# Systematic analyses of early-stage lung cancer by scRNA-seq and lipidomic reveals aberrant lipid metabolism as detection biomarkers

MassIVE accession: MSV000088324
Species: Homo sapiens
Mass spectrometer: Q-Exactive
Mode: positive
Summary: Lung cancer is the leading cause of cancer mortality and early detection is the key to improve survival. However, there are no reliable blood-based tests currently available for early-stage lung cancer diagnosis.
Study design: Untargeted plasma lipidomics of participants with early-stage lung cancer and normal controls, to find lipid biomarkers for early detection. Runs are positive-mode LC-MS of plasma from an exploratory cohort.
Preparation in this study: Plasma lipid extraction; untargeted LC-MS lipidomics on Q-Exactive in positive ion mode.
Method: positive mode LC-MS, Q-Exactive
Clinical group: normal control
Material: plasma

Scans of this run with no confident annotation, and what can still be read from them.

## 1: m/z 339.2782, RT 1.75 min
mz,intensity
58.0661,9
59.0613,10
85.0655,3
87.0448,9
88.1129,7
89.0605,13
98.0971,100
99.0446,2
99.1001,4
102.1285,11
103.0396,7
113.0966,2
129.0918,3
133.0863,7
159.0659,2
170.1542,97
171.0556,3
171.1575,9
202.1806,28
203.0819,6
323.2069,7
Fragments with one fitting formula: 103.0396 C4H7O3+, 102.1285 C6H16N+, 98.0971 C6H12N+, 89.0605 C4H9O2+, 88.1129 C5H14N+, 87.0448 C4H7O2+, 59.0613 C2H7N2+, 58.0661 C3H8N+.

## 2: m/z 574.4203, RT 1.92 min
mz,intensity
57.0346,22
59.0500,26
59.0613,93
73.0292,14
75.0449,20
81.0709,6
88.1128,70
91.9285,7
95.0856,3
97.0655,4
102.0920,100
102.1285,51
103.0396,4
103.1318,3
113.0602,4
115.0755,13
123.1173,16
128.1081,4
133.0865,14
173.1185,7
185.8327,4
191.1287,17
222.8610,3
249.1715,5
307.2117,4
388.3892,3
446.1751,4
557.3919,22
Tentative formulas, best first: C33H56N3O5+ (90% of fragment height). Assuming C33H56N3O5+: peaks explained: 249.1715 C12H25O5+, 191.1287 C9H19O4+, 173.1185 C9H17O3+, 123.1173 C9H15+, 115.0755 C6H11O2+, 113.0602 C6H9O2+, 102.1285 C6H16N+, 102.0920 C5H12NO+, 97.0655 C6H9O+, 88.1128 C5H14N+, 81.0709 C6H9+, 75.0449 C3H7O2+, 73.0292 C3H5O2+, 59.0613 C2H7N2+, 59.0500 C3H7O+, 57.0346 C3H5O+.

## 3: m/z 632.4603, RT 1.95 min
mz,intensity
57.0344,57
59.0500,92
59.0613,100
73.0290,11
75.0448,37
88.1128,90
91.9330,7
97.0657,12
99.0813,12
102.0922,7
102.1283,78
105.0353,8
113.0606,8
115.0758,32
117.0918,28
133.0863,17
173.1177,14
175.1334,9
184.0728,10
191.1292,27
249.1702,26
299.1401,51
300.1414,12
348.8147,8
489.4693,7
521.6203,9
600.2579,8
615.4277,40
Fragments with one fitting formula: 102.1283 C6H16N+, 88.1128 C5H14N+, 75.0448 C3H7O2+, 73.0290 C3H5O2+, 59.0613 C2H7N2+, 59.0500 C3H7O+, 57.0344 C3H5O+.

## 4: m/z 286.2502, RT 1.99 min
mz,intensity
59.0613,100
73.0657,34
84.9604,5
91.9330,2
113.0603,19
Tentative formulas, best first: C15H32N3O2+ (71% of fragment height). Fragments with one fitting formula: 59.0613 C2H7N2+.

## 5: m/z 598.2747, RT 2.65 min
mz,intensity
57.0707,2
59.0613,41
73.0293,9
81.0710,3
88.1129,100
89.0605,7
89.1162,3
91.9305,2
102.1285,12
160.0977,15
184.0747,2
Fragments with one fitting formula: 102.1285 C6H16N+, 89.0605 C4H9O2+, 88.1129 C5H14N+, 73.0293 C3H5O2+, 59.0613 C2H7N2+.

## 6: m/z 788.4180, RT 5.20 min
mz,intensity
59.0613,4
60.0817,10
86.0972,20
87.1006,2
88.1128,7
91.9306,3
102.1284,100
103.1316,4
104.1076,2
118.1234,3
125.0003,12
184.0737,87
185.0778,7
Fragments with one fitting formula: 102.1284 C6H16N+, 88.1128 C5H14N+, 86.0972 C5H12N+, 60.0817 C3H10N+.

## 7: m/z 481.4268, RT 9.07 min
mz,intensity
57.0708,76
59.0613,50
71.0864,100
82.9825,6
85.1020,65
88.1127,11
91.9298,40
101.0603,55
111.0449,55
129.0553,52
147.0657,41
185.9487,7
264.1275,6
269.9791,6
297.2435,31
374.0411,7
Fragments with one fitting formula: 88.1127 C5H14N+, 85.1020 C6H13+, 71.0864 C5H11+, 59.0613 C2H7N2+, 57.0708 C4H9+.

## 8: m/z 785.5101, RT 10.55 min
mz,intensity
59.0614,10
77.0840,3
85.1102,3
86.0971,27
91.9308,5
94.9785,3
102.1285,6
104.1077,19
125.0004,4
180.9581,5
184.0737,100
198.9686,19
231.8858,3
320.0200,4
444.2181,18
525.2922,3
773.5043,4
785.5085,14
Fragments with one fitting formula: 104.1077 C5H14NO+, 102.1285 C6H16N+, 86.0971 C5H12N+, 59.0614 C2H7N2+. Possible markers: 104.1077 (choline).

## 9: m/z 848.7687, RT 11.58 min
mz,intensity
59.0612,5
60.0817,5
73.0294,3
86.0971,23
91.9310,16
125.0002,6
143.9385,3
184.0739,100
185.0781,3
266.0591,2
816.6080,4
Fragments with one fitting formula: 86.0971 C5H12N+, 60.0817 C3H10N+.

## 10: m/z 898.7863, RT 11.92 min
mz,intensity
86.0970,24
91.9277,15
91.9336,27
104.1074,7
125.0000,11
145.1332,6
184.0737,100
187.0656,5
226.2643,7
Fragments with one fitting formula: 104.1074 C5H14NO+, 86.0970 C5H12N+.

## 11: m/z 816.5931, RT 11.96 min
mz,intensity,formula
59.0613,3,
86.0973,18,C5H12N+
125.0004,11,
162.0134,2,
184.0739,100,
185.0767,3,
393.1061,2,
406.8010,2,
673.3796,3,
682.7444,2,
816.5920,9,C46H84NNaO7P+ precursor
Best ion formula, uncertain: C46H84NNaO7P+.

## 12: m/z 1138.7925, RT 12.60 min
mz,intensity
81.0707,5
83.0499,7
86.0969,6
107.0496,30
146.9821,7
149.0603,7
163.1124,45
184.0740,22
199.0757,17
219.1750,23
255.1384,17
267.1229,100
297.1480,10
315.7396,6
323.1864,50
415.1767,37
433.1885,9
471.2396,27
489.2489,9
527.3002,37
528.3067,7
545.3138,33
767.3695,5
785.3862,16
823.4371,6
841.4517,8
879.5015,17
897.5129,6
Fragments with one fitting formula: 86.0969 C5H12N+, 81.0707 C6H9+.

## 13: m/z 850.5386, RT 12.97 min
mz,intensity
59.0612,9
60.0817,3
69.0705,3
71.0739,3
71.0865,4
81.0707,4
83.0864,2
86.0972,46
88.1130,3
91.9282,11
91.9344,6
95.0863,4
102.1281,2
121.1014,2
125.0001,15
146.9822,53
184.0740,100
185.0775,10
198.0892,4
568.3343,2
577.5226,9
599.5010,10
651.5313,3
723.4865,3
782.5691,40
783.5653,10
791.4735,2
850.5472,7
Fragments with one fitting formula: 86.0972 C5H12N+, 59.0612 C2H7N2+.

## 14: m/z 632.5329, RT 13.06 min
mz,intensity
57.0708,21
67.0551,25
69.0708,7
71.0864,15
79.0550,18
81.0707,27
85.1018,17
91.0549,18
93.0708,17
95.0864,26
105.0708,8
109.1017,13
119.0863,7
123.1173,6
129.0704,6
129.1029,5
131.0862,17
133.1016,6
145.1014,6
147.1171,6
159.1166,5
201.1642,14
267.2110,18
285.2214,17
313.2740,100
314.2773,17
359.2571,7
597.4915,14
Fragments with one fitting formula: 131.0862 C10H11+, 123.1173 C9H15+, 119.0863 C9H11+, 109.1017 C8H13+, 105.0708 C8H9+, 95.0864 C7H11+, 93.0708 C7H9+, 91.0549 C7H7+, 85.1018 C6H13+, 81.0707 C6H9+, 79.0550 C6H7+, 71.0864 C5H11+, 69.0708 C5H9+, 67.0551 C5H7+, 57.0708 C4H9+. Possible markers: 91.0549 (benzyl or tropylium).

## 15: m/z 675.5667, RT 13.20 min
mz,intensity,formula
59.0613,100,C2H7N2+
60.0817,2,
69.0712,3,
88.1128,10,C5H14N+
91.9297,13,
184.0742,3,
617.4980,2,
Best ion formula, uncertain: C41H75N2O5+. Another ion of the same compound would help confirm this.

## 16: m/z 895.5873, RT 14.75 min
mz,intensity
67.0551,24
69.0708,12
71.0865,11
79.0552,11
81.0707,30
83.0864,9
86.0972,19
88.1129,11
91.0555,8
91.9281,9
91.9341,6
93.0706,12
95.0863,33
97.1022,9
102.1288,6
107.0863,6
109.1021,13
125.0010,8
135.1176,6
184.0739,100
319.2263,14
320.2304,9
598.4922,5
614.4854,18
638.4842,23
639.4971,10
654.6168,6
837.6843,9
Fragments with one fitting formula: 135.1176 C10H15+, 109.1021 C8H13+, 107.0863 C8H11+, 102.1288 C6H16N+, 97.1022 C7H13+, 95.0863 C7H11+, 93.0706 C7H9+, 91.0555 C7H7+, 88.1129 C5H14N+, 86.0972 C5H12N+, 83.0864 C6H11+, 81.0707 C6H9+, 79.0552 C6H7+, 71.0865 C5H11+, 69.0708 C5H9+, 67.0551 C5H7+.

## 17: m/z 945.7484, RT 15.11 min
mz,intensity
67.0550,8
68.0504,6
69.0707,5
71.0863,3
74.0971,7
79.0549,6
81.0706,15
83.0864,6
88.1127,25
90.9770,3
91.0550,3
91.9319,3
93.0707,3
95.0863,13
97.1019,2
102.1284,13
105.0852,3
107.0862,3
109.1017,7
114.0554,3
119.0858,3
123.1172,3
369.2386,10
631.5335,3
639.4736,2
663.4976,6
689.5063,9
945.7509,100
Fragments with one fitting formula: 114.0554 C5H8NO2+, 109.1017 C8H13+, 107.0862 C8H11+, 102.1284 C6H16N+, 97.1019 C7H13+, 95.0863 C7H11+, 93.0707 C7H9+, 91.0550 C7H7+, 88.1127 C5H14N+, 83.0864 C6H11+, 81.0706 C6H9+, 79.0549 C6H7+, 74.0971 C4H12N+, 71.0863 C5H11+, 69.0707 C5H9+, 68.0504 C4H6N+, 67.0550 C5H7+.

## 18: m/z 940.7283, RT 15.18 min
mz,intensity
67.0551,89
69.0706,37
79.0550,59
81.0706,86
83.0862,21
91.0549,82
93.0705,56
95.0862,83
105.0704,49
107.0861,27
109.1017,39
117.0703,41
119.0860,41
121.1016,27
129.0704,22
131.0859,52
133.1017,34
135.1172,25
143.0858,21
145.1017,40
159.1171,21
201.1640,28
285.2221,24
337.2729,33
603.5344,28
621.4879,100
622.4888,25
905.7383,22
Fragments with one fitting formula: 133.1017 C10H13+, 119.0860 C9H11+, 109.1017 C8H13+, 107.0861 C8H11+, 105.0704 C8H9+, 95.0862 C7H11+, 93.0705 C7H9+, 91.0549 C7H7+, 83.0862 C6H11+, 81.0706 C6H9+, 79.0550 C6H7+, 69.0706 C5H9+, 67.0551 C5H7+. Possible markers: 91.0549 (benzyl or tropylium).

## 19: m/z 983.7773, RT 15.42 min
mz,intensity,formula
69.0707,24,C5H9+
71.0864,25,C5H11+
79.0551,11,C6H7+
81.0707,66,C6H9+
83.0863,31,C6H11+
85.1020,20,C6H13+
88.1128,100,C5H14N+
91.0552,8,C7H7+
91.9310,13,
93.0708,10,C7H9+
95.0862,66,C7H11+
97.1019,24,C7H13+
102.1284,11,C6H16N+
105.0704,21,C8H9+
107.0860,10,C8H11+
109.1018,31,C8H13+
119.0861,9,C9H11+
123.1173,12,C9H15+
133.1016,10,C10H13+
135.1172,11,C10H15+
137.1322,9,C10H17+
147.1163,7,C11H15+
235.2054,7,C16H27O+
551.5041,27,C35H67O4+
615.4781,22,
619.4239,27,
643.5139,11,
711.4224,38,
Best ion formula, uncertain: C63H103N2O6+. Another ion of the same compound would help confirm this.

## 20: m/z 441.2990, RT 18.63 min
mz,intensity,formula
57.0708,25,C4H9+
59.0613,100,
60.9162,2,
71.0865,44,C5H11+
85.1019,19,C6H13+
88.1128,23,
91.9311,12,
101.0604,34,C5H9O2+
102.1284,5,
111.0449,25,C6H7O2+
129.0549,37,C6H9O3+
147.0655,21,C6H11O4+
254.2683,3,
262.9247,4,
324.1597,3,
The ion is C26H42NaO4+. Likely class: Benzene and substituted derivatives. Another ion of the same compound would help confirm this.
